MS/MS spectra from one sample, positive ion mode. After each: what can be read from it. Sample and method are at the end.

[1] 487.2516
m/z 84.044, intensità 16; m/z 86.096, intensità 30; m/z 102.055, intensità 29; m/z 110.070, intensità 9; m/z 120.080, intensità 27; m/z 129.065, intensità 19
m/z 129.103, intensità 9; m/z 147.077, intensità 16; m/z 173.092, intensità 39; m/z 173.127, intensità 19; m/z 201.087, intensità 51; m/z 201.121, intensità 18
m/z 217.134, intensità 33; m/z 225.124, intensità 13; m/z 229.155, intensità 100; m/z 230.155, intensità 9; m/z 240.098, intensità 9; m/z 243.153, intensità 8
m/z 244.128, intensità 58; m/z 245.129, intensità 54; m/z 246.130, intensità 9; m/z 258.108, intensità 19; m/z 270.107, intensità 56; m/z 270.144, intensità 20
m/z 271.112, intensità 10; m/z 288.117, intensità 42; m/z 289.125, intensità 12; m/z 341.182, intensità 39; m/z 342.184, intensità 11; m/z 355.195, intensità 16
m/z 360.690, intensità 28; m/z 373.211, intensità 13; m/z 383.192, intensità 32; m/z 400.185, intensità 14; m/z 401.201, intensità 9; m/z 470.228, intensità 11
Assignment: Possibly a dimer of the ion at 244.128. Small ions: 102.055 C4H8NO2+, 86.096 C5H12N+, 84.044 C4H6NO+. Often a marker: 86.096 (leucine or isoleucine immonium), 84.044 (glutamate or glutamine fragment); isomers are possible. No confident formula. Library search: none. RT 72 s.

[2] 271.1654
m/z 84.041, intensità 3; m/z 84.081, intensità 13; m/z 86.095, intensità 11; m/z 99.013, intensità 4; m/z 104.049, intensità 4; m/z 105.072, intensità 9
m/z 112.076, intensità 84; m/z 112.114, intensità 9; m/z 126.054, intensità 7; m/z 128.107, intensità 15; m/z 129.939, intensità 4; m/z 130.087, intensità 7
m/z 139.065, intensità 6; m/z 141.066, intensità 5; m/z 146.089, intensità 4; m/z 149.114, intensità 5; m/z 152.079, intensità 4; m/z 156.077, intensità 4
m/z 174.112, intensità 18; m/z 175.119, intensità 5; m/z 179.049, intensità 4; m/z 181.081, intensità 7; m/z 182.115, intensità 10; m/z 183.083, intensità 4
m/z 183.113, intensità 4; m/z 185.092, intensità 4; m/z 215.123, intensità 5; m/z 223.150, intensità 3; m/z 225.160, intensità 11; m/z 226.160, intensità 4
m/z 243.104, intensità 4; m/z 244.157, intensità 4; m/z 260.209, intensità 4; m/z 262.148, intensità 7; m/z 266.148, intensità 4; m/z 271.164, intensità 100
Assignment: C13H23N2O4+; most likely C13H22N2O4 as [M+H]+. No structure assigned. A better scan would help confirm this. Confidence 0.92. RT 88 s.
Assigned peaks: m/z 84.081 C5H10N+; m/z 86.095 C5H12N+; m/z 104.049 C7H6N+; m/z 112.076 C6H10NO+; m/z 126.054 C6H8NO2+; m/z 128.107 C7H14NO+; m/z 130.087 C6H12NO2+; m/z 141.066 C6H9N2O2+; m/z 174.112 C8H16NO3+ loss of C5H7NO; m/z 183.113 C9H15N2O2+ loss of C4H8O2; m/z 185.092 C8H13N2O3+ loss of C5H10O; m/z 225.160 C12H21N2O2+ loss of CH2O2; m/z 271.164 precursor

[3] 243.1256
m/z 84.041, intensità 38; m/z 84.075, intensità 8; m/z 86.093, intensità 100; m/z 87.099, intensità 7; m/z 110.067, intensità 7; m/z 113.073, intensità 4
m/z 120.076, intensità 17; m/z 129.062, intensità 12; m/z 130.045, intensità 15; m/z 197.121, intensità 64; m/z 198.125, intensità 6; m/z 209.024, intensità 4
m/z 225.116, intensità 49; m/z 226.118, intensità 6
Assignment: Mass differences fit H2O to 225.116, CH2O2 to 197.121. No confident formula. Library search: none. RT 119 s.

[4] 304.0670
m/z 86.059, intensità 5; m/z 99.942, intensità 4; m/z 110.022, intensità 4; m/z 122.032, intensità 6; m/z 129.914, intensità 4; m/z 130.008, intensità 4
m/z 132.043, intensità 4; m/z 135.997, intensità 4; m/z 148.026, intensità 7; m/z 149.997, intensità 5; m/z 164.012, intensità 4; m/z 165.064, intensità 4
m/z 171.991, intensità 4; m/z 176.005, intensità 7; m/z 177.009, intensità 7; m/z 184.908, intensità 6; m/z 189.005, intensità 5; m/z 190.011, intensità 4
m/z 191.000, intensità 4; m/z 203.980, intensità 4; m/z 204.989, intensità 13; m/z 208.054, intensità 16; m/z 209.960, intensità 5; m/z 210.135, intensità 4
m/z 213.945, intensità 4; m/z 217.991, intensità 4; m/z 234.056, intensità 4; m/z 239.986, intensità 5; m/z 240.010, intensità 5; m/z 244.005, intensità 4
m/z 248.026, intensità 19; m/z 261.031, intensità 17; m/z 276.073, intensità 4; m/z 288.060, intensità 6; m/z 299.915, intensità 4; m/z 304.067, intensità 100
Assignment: Mass differences fit CO to 276.073. Small ions: 86.059 C4H8NO+. No confident formula. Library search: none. RT 213 s.

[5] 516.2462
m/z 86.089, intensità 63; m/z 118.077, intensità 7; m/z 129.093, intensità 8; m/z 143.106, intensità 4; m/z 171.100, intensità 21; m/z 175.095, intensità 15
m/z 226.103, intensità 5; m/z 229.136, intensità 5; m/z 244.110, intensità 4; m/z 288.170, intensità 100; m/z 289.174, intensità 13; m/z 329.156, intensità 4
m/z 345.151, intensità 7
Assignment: Best ion formula, uncertain: C22H38N5O7S+. Another ion of the same compound would help confirm this. Confidence 0.62. RT 122 s.
Assigned peaks: m/z 143.106 C8H15O2+; m/z 226.103 C6H16N3O6+; m/z 229.136 C11H21N2OS+; m/z 288.170 C16H22N3O2+

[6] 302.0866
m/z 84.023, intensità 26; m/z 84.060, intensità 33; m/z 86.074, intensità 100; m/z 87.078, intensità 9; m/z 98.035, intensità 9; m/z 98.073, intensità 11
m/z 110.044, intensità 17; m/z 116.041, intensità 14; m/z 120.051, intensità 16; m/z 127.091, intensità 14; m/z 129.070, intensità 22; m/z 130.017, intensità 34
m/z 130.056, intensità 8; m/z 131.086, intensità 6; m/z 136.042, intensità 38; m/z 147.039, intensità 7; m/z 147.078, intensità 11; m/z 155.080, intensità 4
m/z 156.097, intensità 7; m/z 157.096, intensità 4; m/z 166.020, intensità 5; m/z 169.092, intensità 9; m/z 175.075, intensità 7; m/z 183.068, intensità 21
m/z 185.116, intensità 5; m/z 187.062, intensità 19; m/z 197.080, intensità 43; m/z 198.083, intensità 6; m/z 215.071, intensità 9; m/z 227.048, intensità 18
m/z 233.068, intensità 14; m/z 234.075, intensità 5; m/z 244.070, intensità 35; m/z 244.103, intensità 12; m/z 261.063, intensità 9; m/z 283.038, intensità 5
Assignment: Small ions: 131.086 C10H11+, 129.070 C10H9+. No confident formula. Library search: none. RT 136 s.

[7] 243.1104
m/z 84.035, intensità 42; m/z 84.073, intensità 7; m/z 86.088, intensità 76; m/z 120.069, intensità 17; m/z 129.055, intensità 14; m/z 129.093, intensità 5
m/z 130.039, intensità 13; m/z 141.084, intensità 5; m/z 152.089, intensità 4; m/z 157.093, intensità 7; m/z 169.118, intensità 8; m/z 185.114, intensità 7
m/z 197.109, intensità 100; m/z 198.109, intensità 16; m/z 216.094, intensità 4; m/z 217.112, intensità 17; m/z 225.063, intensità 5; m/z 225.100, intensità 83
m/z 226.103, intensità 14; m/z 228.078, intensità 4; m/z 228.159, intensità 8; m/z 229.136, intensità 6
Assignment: Best ion formula, uncertain: C14H15N2O2+. Confidence 0.81. RT 124 s.
Assigned peaks: m/z 197.109 C13H13N2+ loss of CH2O2; m/z 225.100 C14H13N2O+ loss of H2O

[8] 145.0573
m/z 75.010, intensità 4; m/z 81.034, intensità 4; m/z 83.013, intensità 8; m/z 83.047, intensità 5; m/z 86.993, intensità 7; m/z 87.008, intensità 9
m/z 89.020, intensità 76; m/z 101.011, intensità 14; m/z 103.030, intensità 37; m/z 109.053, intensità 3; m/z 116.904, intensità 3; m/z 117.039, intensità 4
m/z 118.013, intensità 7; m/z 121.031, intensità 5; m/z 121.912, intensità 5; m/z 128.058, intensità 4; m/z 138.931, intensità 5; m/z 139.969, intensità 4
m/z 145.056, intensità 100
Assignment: No confident formula. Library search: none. RT 213 s.

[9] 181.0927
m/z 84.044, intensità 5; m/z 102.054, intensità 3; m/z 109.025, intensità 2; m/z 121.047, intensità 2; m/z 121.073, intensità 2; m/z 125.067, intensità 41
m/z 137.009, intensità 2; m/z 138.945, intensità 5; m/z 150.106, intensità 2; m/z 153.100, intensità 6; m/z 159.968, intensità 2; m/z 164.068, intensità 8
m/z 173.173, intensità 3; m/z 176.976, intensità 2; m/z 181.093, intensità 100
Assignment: Small ions: 102.054 C4H8NO2+. Ranked ion formulas (unconfirmed): C4H13N4O4+ 0.57. If right, neutral C4H12N4O4, [M+H]+. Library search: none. RT 118 s.

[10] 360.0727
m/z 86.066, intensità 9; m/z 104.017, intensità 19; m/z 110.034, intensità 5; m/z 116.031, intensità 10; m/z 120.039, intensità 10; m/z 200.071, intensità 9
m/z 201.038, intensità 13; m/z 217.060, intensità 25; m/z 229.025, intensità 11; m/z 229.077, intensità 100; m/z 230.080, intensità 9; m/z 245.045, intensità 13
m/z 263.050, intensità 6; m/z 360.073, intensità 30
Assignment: No confident formula. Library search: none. RT 144 s.

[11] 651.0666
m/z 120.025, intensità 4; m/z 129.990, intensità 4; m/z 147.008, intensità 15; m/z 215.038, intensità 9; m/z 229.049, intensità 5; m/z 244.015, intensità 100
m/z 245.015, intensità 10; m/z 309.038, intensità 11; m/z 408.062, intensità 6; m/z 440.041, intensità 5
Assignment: No confident formula. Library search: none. RT 184 s.

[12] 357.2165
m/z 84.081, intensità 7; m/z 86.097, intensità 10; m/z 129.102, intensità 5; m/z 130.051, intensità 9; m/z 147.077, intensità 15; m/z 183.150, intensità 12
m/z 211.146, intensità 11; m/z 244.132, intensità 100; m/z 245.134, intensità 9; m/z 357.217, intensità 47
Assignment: [M+H]+ of C16H28N4O5; a weak lead is Ile-Pro-Gln, CCC(C)C(N)C(=O)N1CCCC1C(=O)NC(CCC(N)=O)C(=O)O or something close to it. Confidence 0.52. RT 38 s.
Assigned peaks: m/z 84.081 C5H10N+; m/z 86.097 C5H12N+; m/z 129.102 C6H13N2O+; m/z 130.051 C5H8NO3+; m/z 147.077 C5H11N2O3+; m/z 183.150 C10H19N2O+; m/z 211.146 C11H19N2O2+; m/z 244.132 C15H18NO2+
Ranked candidates for C16H28N4O5 [M+H]+: Ile-Pro-Gln, CCC(C)C(N)C(=O)N1CCCC1C(=O)NC(CCC(N)=O)C(=O)O (0.26); Leu-Pro-Gln, CC(C)CC(N)C(=O)N1CCCC1C(=O)NC(CCC(N)=O)C(=O)O (0.15); other (0.59)

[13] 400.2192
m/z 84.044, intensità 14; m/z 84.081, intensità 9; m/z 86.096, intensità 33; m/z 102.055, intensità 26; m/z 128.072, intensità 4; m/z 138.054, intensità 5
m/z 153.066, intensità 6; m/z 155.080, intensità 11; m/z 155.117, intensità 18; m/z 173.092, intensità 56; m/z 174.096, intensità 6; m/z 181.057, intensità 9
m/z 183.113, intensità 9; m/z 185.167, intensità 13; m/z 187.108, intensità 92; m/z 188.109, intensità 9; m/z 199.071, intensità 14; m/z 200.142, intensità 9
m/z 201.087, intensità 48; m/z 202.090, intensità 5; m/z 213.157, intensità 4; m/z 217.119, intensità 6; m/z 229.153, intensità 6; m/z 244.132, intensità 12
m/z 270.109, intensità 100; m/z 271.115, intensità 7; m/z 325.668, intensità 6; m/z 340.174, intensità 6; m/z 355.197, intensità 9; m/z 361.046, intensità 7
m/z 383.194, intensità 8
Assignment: C17H30N5O6+; most likely C17H29N5O6 as [M+H]+. No structure assigned. Confidence 0.85. RT 88 s.
Assigned peaks: m/z 84.044 C4H6NO+; m/z 84.081 C5H10N+; m/z 86.096 C5H12N+; m/z 102.055 C4H8NO2+; m/z 128.072 C6H10NO2+; m/z 138.054 C7H8NO2+; m/z 153.066 C7H9N2O2+; m/z 155.080 C7H11N2O2+; m/z 155.117 C8H15N2O+; m/z 173.092 C7H13N2O3+; m/z 183.113 C9H15N2O2+; m/z 187.108 C8H15N2O3+; m/z 199.071 C8H11N2O4+; m/z 200.142 C14H18N+; m/z 201.087 C8H13N2O4+; m/z 217.119 C9H17N2O4+; m/z 229.153 C11H21N2O3+; m/z 244.132 C15H18NO2+; m/z 355.197 C16H27N4O5+ loss of CH3NO; m/z 383.194 C17H27N4O6+ loss of NH3

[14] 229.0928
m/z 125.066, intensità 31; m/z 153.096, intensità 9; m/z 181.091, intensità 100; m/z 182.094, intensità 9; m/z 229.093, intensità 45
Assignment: Ranked ion formulas (unconfirmed): C8H13N4O4+ 0.58. If right, neutral C8H12N4O4, [M+H]+. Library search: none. RT 118 s.

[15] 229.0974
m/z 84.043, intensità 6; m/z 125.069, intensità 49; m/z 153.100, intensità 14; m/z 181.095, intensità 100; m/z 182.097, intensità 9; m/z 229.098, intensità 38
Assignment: Best ion formula, uncertain: C13H13N2O2+. This spectrum alone may not be enough to confirm it. Much of the strong signal is not assigned to this ion. RT 116 s.

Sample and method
Organism listed for the study: Escherichia coli
MS platform: maXis 4G
This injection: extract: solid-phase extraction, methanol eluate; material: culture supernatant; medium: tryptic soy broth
Data set: AMG Bloom Attack
Repository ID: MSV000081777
